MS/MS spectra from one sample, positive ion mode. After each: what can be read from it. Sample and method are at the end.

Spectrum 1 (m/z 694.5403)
m=158.0788 h=60 / m=201.1605 h=95 / m=215.1776 h=56 <C16H23+> / m=229.1947 h=68 <C17H25+> / m=243.1741 h=62 <C17H23O+> / m=308.2977 h=59 / m=321.2540 h=72 / m=339.2666 h=73 <C24H35O+> / m=414.3019 h=999 <C26H40NO3+> / m=415.3039 h=242 / m=534.5232 h=59 / m=550.5214 h=97 / m=552.5344 h=501 / m=553.5406 h=155
Call: Tentatively CCCCCC=CCC=CCCCCCCCC(=O)OC1CCC2(C)C(CCC3C2CC(O)C2(C)C(C(C)CCC(=O)NCC(=O)O)CCC32)C1 or a related isomer (C44H73NO6, [M+H-H2O]+). Estimated probability 0.61. Eluted at 8.5 min.
Structure candidates for C44H73NO6 [M+H-H2O]+, most likely first: CCCCCC=CCC=CCCCCCCCC(=O)OC1CCC2(C)C(CCC3C2CC(O)C2(C)C(C(C)CCC(=O)NCC(=O)O)CCC32)C1 61%; none of these 39%

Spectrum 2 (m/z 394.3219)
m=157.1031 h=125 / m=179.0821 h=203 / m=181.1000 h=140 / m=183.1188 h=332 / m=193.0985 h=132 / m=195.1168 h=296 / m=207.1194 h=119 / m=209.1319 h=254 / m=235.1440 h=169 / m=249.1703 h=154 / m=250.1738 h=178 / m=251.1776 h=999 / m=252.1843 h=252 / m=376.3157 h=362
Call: Unknown. Eluted at 8.4 min.

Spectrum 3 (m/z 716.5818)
m=95.0851 h=56 <C7H11+> / m=121.0993 h=58 / m=145.0987 h=68 / m=147.1161 h=55 <C11H15+> / m=149.1290 h=92 / m=161.1302 h=80 / m=177.1309 h=58 / m=215.1749 h=57 / m=231.1729 h=57 <C16H23O+> / m=283.2617 h=79 <C18H35O2+> / m=323.2698 h=207 / m=341.2852 h=183 <C24H37O+> / m=416.3147 h=999 <C26H42NO3+> / m=417.3193 h=269
Call: Ion C44H78NO6+, likely [M+H]+ of C44H77NO6; structure open. Class: Steroids and steroid derivatives. Estimated probability 0.86. Eluted at 8.5 min.
Structure candidates for C44H77NO6 [M+H]+, most likely first: CCCCCCC(O)CCCCCCCCCCC(=O)OC1CCC2(C)C(CCC3C2CCC2(C)C(C(C)CCC(=O)NCC(=O)O)CCC32)C1 (in silico) 17%; none of these 83%

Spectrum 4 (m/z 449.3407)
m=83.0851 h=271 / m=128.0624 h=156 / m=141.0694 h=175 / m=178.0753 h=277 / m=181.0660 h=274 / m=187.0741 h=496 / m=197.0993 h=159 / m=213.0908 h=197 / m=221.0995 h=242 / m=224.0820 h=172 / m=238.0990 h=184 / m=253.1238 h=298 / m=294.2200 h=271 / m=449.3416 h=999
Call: By mass alone: 141.0694 C11H9+, 83.0851 C6H11+. Eluted at 8.5 min.

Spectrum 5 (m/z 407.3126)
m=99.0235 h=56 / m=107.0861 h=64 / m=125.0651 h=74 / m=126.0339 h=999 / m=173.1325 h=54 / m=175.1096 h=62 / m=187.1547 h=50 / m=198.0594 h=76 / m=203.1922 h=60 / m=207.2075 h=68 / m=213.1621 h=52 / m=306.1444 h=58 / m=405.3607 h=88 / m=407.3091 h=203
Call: Ion formula probably C23H44NaO4+. This ion alone may not settle the call. Some main peaks are unassigned, so the spectrum may be mixed. Eluted at 8.1 min.

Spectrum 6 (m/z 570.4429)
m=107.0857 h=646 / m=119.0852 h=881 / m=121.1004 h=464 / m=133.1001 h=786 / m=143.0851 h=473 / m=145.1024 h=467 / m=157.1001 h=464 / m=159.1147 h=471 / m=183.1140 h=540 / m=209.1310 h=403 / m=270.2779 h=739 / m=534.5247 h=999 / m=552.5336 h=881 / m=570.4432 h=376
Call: By mass alone: 143.0851 C11H11+, 121.1004 C9H13+, 119.0852 C9H11+, 107.0857 C8H11+. Eluted at 8.3 min.

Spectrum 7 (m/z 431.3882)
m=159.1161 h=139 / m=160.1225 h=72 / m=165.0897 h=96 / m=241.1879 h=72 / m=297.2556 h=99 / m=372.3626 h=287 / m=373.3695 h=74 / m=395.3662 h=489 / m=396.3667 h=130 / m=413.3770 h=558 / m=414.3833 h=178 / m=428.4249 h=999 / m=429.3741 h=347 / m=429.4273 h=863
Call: Ion formula probably C29H51O2+. Eluted at 8.1 min.

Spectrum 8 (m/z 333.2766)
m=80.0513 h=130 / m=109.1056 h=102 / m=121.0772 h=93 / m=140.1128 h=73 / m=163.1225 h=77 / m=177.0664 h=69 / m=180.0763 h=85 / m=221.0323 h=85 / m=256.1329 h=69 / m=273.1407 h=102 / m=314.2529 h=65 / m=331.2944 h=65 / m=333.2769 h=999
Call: Ion formula C20H38NaO2+; adduct and structure open. This ion alone may not settle the call. Eluted at 8.3 min.

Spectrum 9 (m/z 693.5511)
m=95.0869 h=48 / m=266.2824 h=97 <C18H36N+> / m=284.2947 h=43 <C18H38NO+> / m=308.2911 h=112 / m=326.3029 h=193 <C20H40NO2+> / m=534.5236 h=141 <C35H68NO2+> / m=535.5243 h=64 / m=550.5170 h=251 <C35H68NO3+> / m=551.5128 h=89 <C34H67N2O3+> / m=552.5331 h=999 <C35H70NO3+> / m=553.5408 h=314 / m=554.5367 h=80 / m=691.4936 h=47 / m=693.5494 h=43 <C37H78N2O7P+ (precursor)>
Call: Likely the lipid PE-Cer 35:0;O3 (C37H77N2O7P, [M+H]+). Estimated probability 0.88. Eluted at 8.2 min.

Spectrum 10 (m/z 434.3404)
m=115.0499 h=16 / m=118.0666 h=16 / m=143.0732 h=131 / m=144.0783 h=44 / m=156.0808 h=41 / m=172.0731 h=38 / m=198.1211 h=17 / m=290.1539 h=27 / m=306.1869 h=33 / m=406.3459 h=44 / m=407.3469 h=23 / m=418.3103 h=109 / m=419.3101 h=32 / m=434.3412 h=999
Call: Neutral losses: CO to 406.3459. By mass alone: 156.0808 C11H10N+, 115.0499 C4H7N2O2+. Eluted at 8.1 min.

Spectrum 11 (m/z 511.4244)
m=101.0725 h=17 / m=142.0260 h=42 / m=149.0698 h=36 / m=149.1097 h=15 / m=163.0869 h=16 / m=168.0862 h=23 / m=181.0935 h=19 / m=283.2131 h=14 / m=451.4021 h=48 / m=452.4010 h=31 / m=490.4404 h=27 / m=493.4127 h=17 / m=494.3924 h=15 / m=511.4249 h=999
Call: Neutral losses: H2O to 493.4127, C2H4O2 to 451.4021. Eluted at 8.2 min.

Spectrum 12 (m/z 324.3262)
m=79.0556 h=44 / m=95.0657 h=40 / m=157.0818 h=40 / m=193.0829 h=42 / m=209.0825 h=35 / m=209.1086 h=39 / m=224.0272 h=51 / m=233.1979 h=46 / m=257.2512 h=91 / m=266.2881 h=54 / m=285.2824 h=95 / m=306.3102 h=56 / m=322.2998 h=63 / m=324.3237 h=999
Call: Ion formula probably C21H42NO+. This scan alone may not settle the call. Eluted at 8.3 min.

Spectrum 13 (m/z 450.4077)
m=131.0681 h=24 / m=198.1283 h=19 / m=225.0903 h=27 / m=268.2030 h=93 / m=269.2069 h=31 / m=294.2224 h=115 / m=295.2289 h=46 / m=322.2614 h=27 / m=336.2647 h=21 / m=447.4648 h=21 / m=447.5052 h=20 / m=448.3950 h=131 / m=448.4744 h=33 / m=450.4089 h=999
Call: No annotation. Eluted at 8.2 min.

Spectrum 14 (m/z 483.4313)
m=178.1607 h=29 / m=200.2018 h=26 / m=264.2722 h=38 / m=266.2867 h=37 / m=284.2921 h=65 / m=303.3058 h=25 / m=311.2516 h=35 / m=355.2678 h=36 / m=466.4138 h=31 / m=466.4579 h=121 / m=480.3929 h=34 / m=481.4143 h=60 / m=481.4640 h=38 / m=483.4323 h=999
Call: Not annotated. Eluted at 8.6 min.

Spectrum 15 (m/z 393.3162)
m=109.0998 h=11 / m=165.0709 h=12 / m=183.1133 h=14 / m=184.0970 h=10 / m=197.1342 h=14 / m=209.1324 h=18 <C16H17+> / m=211.1507 h=13 / m=214.1346 h=12 / m=253.1576 h=45 <C18H21O+> / m=254.1609 h=11 / m=267.1781 h=12 / m=268.1816 h=175 <C19H24O+•> / m=269.1872 h=59 / m=393.3158 h=999 <C28H41O+ (precursor)>
Call: Ion formula probably C28H41O+. This scan alone may not settle the call. Estimated probability 0.76. Eluted at 8.5 min.
Structure candidates for C28H40O [M+H]+, most likely first: Ergosta-4,6,8(14),22-tetraen-3-one, CC(C)C(C)C=CC(C)C1CCC2=C3C=CC4=CC(=O)CCC4(C)C3CCC21C 38%; none of these 62%

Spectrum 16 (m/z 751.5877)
m=81.0698 h=78 <C6H9+> / m=95.0848 h=83 <C7H11+> / m=147.1162 h=65 <C11H15+> / m=159.1136 h=63 / m=163.1490 h=60 / m=181.1211 h=53 <C11H17O2+> / m=195.1414 h=54 / m=207.1344 h=53 / m=221.1523 h=66 <C14H21O2+> / m=261.1821 h=52 / m=339.2688 h=131 <C24H35O+> / m=357.2789 h=999 <C24H37O2+> / m=358.2849 h=245 / m=359.2874 h=89
Call: Tentatively CC(CCC(=O)O)C1CCC2C3CCC4CC(OC(=O)CCC(C)C5CCC6C7CCC8CC(O)CCC8(C)C7CC(O)C56C)CCC4(C)C3CCC12C or a related isomer (C48H78O6, [M+H]+). Estimated probability 0.51. Eluted at 8.4 min.
Structure candidates for C48H78O6 [M+H]+, most likely first: CC(CCC(=O)O)C1CCC2C3CCC4CC(OC(=O)CCC(C)C5CCC6C7CC(O)C8CC(O)CCC8(C)C7CCC56C)CCC4(C)C3CCC12C 12%; CC(CCC(=O)OC1CCC2(C)C(CCC3C2CC(O)C2(C)C(C(C)CCC(=O)O)CCC32)C1)C1CCC2C3CCC4CC(O)CCC4(C)C3CCC12C 9%; CC(CCC(=O)O)C1CCC2C3CCC4CC(OC(=O)CCC(C)C5CCC6C7CCC8CC(O)CCC8(C)C7CC(O)C56C)CCC4(C)C3CCC12C 8%; CC(CCC(=O)OC1CCC2(C)C(C1)CC(O)C1C2CCC2(C)C(C(C)CCC(=O)O)CCC12)C1CCC2C3CCC4CC(O)CCC4(C)C3CCC12C (in silico) 6%; CC(CCC(=O)O)C1CCC2C3CCC4CC(OC(=O)CCC(C)C5CCC6C7C(O)CC8CC(O)CCC8(C)C7CCC56C)CCC4(C)C3CCC12C 5%; none of these 60%

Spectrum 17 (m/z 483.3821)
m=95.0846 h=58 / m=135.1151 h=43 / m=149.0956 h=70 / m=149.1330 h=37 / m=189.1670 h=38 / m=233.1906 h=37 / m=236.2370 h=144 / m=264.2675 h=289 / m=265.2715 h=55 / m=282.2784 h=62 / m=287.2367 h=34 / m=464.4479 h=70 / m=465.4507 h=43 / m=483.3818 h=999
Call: By mass alone: 149.1330 C11H17+, 95.0846 C7H11+. Eluted at 8.2 min.

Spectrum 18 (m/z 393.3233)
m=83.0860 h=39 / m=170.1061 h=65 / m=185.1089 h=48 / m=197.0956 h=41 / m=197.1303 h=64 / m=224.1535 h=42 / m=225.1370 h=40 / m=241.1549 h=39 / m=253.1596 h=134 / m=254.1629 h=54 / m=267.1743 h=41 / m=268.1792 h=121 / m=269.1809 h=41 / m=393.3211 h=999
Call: By mass alone: 83.0860 C6H11+. Eluted at 8.5 min.

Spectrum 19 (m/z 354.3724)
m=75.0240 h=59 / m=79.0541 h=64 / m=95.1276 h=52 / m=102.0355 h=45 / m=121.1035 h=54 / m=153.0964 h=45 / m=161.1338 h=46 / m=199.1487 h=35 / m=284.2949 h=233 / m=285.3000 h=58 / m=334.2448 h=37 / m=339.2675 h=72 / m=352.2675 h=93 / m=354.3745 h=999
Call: Ion formula probably C23H48NO+. Eluted at 8.2 min.

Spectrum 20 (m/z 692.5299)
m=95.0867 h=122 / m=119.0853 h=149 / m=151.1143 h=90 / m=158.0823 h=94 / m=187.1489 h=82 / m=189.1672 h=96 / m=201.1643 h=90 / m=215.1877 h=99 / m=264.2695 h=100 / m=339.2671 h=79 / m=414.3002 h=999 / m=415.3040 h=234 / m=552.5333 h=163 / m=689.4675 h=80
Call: By mass alone: 119.0853 C9H11+. Eluted at 8.1 min.

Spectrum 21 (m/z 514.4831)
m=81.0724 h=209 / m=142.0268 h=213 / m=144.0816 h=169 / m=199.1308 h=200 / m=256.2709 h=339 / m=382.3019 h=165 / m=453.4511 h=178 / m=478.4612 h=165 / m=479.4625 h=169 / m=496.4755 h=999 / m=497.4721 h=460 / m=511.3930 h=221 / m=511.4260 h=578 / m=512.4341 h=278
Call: Neutral losses: 2 H2O to 478.4612. Eluted at 8.1 min.

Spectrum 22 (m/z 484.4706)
m=83.0852 h=105 <C6H11+> / m=135.0932 h=174 / m=139.0870 h=211 / m=153.0985 h=89 / m=200.2010 h=180 <C12H26NO+> / m=264.2681 h=89 <C18H34N+> / m=266.2842 h=251 <C18H36N+> / m=284.2921 h=131 / m=302.3034 h=227 <C18H40NO2+> / m=329.2606 h=108 / m=448.4518 h=90 <C30H58NO+> / m=466.4611 h=999 <C30H60NO2+> / m=467.4662 h=202 / m=482.4749 h=137
Call: Ion C30H62NO3+, likely [M+H]+ of C30H61NO3; structure open. Class: Sphingolipids. Estimated probability 0.82. Eluted at 8.6 min.

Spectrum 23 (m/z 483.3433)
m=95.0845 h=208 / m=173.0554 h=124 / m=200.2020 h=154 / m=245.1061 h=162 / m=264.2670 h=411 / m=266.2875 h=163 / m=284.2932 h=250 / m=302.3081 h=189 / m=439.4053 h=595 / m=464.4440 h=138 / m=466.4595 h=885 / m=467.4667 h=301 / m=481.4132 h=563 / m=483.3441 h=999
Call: Ion formula probably C26H47N2O6+. The call may need more than this one scan. Eluted at 8.4 min.

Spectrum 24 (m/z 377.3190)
m=81.0663 h=157 / m=83.0850 h=139 <C6H11+> / m=109.1010 h=269 <C8H13+> / m=125.1320 h=226 <C9H17+> / m=141.0700 h=175 <C11H9+> / m=157.1016 h=187 <C12H13+> / m=183.1152 h=145 <C14H15+> / m=197.1310 h=232 <C15H17+> / m=237.1623 h=202 <C18H21+> / m=251.1779 h=263 <C19H23+> / m=252.1796 h=266 / m=253.1947 h=368 <C19H25+> / m=293.2235 h=245 / m=377.3178 h=999 <C28H41+ (precursor)>
Call: Ion formula C28H41+; adduct and structure open. Class: Steroids and steroid derivatives. This scan alone may not settle the call. Estimated probability 0.91. Eluted at 8.5 min.
Structure candidates, most likely first: CC(C)C(C)C=CC(C)C1CCC2C3=CC=C4C=CCCC4(C)C3=CCC21C as [M+H]+ 8%; 1alpha-hydroxyvitamin D2, C=C1C(=CC=C2CCCC3(C)C2CCC3C(C)C=CC(C)C(C)C)CC(O)CC1O as [M+H-2H2O]+ 3%; none of these 89%

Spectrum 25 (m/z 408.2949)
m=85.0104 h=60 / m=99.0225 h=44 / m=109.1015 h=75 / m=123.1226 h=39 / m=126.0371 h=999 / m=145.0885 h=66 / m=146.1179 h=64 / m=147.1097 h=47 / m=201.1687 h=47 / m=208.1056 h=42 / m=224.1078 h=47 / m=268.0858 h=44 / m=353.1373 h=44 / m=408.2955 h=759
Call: By mass alone: 146.1179 C7H16NO2+, 109.1015 C8H13+. Eluted at 8.1 min.

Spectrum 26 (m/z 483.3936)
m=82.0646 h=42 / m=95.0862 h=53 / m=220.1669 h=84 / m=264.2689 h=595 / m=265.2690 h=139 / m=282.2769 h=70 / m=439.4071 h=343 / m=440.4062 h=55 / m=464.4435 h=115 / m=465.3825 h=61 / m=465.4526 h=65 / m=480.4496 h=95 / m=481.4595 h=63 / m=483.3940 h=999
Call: Neutral losses: H2O to 465.3825. By mass alone: 95.0862 C7H11+, 82.0646 C5H8N+. Eluted at 8.4 min.

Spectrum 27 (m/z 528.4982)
m=81.0688 h=83 <C6H9+> / m=95.0861 h=162 <C7H11+> / m=254.2472 h=114 <C16H32NO+> / m=256.2601 h=114 / m=266.2868 h=198 / m=270.2760 h=199 / m=302.3002 h=80 / m=492.4727 h=419 / m=510.4869 h=999 <C32H64NO3+> / m=511.4930 h=385 / m=512.4911 h=99 / m=525.4191 h=191 / m=526.4327 h=152 / m=528.5018 h=364 <C32H66NO4+ (precursor)>
Call: Likely the lipid Cer 32:0;O3 (C32H65NO4, [M+H]+). Estimated probability 0.74. Eluted at 8.4 min.

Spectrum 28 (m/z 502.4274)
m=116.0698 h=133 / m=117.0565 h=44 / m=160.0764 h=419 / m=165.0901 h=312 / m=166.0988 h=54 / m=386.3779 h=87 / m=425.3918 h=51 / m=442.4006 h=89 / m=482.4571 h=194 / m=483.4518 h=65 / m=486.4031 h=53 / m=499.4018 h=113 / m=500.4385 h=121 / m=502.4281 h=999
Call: By mass alone: 116.0698 C5H10NO2+. Eluted at 8.1 min.

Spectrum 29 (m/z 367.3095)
m=130.0648 h=41 <C9H8N+> / m=135.0896 h=52 / m=141.0669 h=50 / m=147.0874 h=28 / m=167.0728 h=31 / m=183.0946 h=43 / m=184.1003 h=103 <C12H12N2+•> / m=185.1063 h=503 <C12H13N2+> / m=186.1097 h=91 / m=197.1103 h=83 / m=198.1167 h=35 / m=199.1256 h=32 / m=276.2566 h=97 <C18H32N2+•> / m=367.3105 h=999 <C25H39N2+ (precursor)>
Call: Ion formula probably C25H39N2+. Estimated probability 0.56. Eluted at 8.4 min.
Structure candidates for C25H38N2 [M+H]+, most likely first: 1-N-phenyl-4-N-tridecan-7-ylbenzene-1,4-diamine, CCCCCCC(CCCCCC)Nc1ccc(Nc2ccccc2)cc1 14%; 2-dodecyl-1,3-dimethyl-2H-perimidine, CCCCCCCCCCCCC1N(C)c2cccc3cccc(c23)N1C 6%; 1-N-phenyl-4-N-tridecan-2-ylbenzene-1,4-diamine, CCCCCCCCCCCC(C)Nc1ccc(Nc2ccccc2)cc1 3%; none of these 77%

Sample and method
Sample origin: Homo sapiens
Mass spectrometer: maXis
Extract: methanol-water (1:1)
Clinical group: healthy
Material: feces
Method: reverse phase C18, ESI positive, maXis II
Project: twin study
Tags: fecal, NAFLD, twins
